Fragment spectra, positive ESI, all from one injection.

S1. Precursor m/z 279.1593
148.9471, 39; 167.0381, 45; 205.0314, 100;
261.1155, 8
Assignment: Composition C16H23O4+; not identified further. A better scan would help confirm this. Much of the strong signal is not assigned to this ion. tR 33.1 min.

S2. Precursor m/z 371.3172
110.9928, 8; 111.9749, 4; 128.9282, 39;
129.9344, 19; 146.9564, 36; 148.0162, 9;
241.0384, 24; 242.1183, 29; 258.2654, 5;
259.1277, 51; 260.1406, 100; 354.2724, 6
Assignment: Composition C22H43O4+; not identified further. A better scan would help confirm this. Much of the strong signal is not assigned to this ion. tR 32.9 min.

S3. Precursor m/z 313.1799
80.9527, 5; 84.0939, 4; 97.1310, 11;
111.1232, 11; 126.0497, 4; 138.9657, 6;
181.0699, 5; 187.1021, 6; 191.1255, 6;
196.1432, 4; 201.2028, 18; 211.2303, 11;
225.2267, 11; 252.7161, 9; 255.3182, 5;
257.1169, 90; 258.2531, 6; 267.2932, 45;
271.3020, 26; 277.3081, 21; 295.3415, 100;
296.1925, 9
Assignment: Composition C20H25O3+; not identified further. A better scan would help confirm this. Much of the strong signal is not assigned to this ion. tR 33.0 min.

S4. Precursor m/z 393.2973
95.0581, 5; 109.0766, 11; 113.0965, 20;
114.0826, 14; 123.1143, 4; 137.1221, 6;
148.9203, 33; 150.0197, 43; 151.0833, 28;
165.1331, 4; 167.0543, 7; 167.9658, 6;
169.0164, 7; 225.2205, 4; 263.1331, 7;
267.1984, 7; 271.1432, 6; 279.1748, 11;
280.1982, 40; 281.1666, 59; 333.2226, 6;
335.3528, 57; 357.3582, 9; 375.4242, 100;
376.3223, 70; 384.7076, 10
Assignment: Composition C22H42NaO4+; not identified further. This ion alone may not settle the call. Much of the strong signal is not assigned to this ion. tR 32.9 min.

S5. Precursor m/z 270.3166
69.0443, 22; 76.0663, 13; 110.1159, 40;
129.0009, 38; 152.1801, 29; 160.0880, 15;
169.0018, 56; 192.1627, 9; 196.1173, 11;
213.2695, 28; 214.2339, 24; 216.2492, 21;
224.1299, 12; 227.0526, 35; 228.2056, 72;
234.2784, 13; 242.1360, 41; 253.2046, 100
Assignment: Ion formula probably C18H40N+. A better scan would help confirm this. Much of the strong signal is not assigned to this ion. tR 32.8 min.

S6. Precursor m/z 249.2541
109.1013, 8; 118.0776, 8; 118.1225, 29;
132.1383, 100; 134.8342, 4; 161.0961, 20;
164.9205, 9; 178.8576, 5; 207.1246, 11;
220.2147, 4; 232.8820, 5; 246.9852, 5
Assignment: By mass alone: 132.1383 C7H18NO+, 118.1225 C6H16NO+. tR 33.0 min.

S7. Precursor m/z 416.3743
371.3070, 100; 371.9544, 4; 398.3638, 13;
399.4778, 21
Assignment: Ion formula probably C24H50NO4+. A better scan would help confirm this. Much of the strong signal is not assigned to this ion. tR 33.0 min.

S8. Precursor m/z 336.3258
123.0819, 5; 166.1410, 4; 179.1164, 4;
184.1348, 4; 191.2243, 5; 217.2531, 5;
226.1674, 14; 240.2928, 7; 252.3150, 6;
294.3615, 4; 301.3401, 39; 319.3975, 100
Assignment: Composition C22H42NO+; not identified further. A better scan would help confirm this. Much of the strong signal is not assigned to this ion. tR 33.0 min.

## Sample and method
Sample origin: Homo sapiens
MS platform: LTQ Orbitrap Velos
Study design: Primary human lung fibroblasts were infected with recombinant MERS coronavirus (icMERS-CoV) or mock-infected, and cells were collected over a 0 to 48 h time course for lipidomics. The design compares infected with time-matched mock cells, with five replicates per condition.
Sample metadata: material: primary lung fibroblasts; time: 0 h; treatment: icMERS-CoV infection; method: lipidomics LC-MS/MS, positive mode, HSS T3, LTQ Orbitrap Velos
Title: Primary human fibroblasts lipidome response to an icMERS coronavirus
